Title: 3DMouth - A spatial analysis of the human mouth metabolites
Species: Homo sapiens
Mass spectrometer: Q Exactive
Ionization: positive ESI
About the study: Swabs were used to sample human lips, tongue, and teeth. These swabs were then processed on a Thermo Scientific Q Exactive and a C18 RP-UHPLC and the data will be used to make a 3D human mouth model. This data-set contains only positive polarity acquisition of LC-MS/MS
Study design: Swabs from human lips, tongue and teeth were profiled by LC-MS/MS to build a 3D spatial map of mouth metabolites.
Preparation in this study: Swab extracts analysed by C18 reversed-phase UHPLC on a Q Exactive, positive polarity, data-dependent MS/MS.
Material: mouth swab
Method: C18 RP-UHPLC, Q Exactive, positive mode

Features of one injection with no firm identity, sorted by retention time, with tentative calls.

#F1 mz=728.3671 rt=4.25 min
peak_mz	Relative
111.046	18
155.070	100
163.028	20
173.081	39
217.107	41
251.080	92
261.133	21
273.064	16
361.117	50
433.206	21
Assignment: No annotation.

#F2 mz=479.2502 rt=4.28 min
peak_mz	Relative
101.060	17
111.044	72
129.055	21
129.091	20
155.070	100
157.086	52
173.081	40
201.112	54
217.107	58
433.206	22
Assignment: Ion C22H39O11+, likely [M+H]+ of C22H38O11; structure open. Estimated probability 0.79.
Assigned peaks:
m/z 101.060 C5H9O2+
m/z 111.044 C6H7O2+
m/z 129.055 C6H9O3+
m/z 129.091 C7H13O2+
m/z 157.086 C8H13O3+
m/z 201.112 C10H17O4+
m/z 217.107 C10H17O5+
m/z 433.206 C20H33O10+
Chance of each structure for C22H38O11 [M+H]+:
CCOC(=O)CCCCC(=O)OCCOCCOCCOC(=O)CCCCC(=O)OCCO (in silico): 7%
CCOC(=O)CCCCC(=O)OCCOCCOC(=O)CCCCC(=O)OCCOCCO (in silico): 3%
not listed: 90%

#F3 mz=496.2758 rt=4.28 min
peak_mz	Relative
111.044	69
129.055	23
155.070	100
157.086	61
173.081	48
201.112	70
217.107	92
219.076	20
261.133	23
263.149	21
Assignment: Best ion formula, uncertain: C22H42NO11+. Estimated probability 0.55.
Assigned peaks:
m/z 111.044 C6H7O2+
m/z 129.055 C6H9O3+
m/z 157.086 C8H13O3+
m/z 201.112 C10H17O4+
m/z 217.107 C10H17O5+
m/z 261.133 C12H21O6+
m/z 263.149 C12H23O6+
